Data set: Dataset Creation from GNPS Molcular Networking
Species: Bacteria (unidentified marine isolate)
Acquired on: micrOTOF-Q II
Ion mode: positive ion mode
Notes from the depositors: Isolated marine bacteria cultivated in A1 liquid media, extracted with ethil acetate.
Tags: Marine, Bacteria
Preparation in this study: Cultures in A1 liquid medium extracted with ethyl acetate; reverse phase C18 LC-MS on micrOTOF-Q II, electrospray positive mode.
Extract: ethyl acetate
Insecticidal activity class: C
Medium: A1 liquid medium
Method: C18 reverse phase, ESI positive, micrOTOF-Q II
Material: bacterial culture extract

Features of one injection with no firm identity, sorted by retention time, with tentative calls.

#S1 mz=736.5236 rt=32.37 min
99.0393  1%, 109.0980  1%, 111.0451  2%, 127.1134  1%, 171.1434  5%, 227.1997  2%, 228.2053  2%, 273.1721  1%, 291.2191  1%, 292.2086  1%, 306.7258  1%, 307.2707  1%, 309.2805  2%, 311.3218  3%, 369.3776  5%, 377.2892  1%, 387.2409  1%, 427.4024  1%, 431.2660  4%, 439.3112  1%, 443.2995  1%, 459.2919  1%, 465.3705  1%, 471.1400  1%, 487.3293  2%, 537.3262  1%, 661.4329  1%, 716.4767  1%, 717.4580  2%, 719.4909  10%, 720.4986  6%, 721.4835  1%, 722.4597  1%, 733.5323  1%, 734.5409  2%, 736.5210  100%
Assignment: Losses from the precursor: NH3 to 719.4909. Fragments with one fitting formula: 111.0451 C6H7O2+.

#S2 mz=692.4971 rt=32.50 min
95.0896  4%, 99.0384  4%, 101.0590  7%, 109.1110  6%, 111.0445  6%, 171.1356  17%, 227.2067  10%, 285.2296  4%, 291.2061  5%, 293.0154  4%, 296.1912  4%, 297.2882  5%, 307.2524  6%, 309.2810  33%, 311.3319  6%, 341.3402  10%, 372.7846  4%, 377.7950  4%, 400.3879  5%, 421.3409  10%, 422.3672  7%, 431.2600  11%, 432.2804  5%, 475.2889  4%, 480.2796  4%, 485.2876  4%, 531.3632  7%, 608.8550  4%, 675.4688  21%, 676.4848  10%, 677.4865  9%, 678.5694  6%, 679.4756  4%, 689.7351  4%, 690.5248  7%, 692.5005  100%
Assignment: Losses from the precursor: NH3 to 675.4688. Formula candidates: C42H66N3O5+, score 0.08.

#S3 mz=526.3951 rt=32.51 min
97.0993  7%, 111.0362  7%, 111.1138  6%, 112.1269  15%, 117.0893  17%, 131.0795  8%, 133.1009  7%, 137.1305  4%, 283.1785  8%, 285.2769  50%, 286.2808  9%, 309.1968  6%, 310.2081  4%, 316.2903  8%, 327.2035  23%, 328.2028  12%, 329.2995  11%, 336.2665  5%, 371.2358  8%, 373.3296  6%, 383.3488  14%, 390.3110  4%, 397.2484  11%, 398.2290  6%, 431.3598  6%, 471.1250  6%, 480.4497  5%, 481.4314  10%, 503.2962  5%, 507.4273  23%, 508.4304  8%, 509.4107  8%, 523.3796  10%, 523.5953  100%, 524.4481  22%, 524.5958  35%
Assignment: Fragments with one fitting formula: 131.0795 C5H11N2O2+, 97.0993 C7H13+.

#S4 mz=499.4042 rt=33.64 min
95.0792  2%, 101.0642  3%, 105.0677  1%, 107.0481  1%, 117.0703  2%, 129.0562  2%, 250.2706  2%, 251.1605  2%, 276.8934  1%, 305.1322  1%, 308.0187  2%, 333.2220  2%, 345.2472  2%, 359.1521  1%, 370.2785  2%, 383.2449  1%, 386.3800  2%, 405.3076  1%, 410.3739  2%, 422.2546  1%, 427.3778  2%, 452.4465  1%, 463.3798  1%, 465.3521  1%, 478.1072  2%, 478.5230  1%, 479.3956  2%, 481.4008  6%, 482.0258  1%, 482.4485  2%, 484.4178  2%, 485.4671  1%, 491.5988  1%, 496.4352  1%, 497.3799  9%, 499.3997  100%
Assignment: Losses from the precursor: HF to 479.3956, 2 H2O to 463.3798.

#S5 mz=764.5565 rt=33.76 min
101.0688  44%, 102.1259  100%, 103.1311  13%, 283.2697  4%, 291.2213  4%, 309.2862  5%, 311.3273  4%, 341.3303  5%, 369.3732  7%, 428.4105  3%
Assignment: Fragments with one fitting formula: 102.1259 C6H16N+, 101.0688 C4H9N2O+.

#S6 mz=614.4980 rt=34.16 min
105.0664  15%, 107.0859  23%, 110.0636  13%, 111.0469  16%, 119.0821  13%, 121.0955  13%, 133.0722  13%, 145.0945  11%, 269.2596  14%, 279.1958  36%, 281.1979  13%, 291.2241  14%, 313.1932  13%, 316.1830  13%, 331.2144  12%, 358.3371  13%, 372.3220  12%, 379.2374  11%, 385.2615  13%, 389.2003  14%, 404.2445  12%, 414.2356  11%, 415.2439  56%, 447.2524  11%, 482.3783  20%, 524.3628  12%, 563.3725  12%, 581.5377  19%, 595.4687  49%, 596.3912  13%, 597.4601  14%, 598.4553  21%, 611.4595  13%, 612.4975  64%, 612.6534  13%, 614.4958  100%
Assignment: Fragments with one fitting formula: 107.0859 C8H11+.

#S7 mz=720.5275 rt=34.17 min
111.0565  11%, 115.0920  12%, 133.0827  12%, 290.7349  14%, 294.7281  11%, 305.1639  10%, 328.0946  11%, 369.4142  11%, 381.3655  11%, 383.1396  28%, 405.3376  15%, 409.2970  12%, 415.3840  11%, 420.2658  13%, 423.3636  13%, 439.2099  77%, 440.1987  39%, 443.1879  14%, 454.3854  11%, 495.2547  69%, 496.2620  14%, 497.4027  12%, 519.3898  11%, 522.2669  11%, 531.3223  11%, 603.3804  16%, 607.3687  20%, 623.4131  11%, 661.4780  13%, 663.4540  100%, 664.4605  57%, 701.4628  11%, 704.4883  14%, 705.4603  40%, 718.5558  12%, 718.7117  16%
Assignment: Losses from the precursor: C4H8 to 664.4605. Fragments with one fitting formula: 111.0565 C5H7N2O+.

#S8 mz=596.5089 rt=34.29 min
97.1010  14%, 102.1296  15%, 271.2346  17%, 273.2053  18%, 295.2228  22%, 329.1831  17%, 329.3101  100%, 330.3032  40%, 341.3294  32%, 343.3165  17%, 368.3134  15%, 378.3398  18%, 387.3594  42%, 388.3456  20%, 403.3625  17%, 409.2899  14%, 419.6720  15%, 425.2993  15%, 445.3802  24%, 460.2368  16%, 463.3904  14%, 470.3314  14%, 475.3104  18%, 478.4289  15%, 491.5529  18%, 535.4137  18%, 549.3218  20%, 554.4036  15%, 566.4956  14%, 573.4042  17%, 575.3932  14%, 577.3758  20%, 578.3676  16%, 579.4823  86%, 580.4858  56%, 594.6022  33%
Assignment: Losses from the precursor: NH3 to 579.4823, CH2O to 566.4956. Fragments with one fitting formula: 97.1010 C7H13+. Formula candidates: C38H66N3O2+, score 0.09.

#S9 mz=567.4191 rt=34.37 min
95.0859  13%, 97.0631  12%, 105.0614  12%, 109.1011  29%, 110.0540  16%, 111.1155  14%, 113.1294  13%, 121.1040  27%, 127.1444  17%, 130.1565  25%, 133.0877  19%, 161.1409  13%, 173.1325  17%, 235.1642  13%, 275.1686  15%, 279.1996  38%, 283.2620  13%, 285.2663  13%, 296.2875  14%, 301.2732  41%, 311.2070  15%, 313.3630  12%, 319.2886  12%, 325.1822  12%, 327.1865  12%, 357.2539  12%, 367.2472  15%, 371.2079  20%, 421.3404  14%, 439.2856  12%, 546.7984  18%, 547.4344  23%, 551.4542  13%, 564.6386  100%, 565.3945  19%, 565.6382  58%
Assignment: Fragments with one fitting formula: 161.1409 C6H17N4O+, 130.1565 C8H20N+, 111.1155 C8H15+, 95.0859 C7H11+.
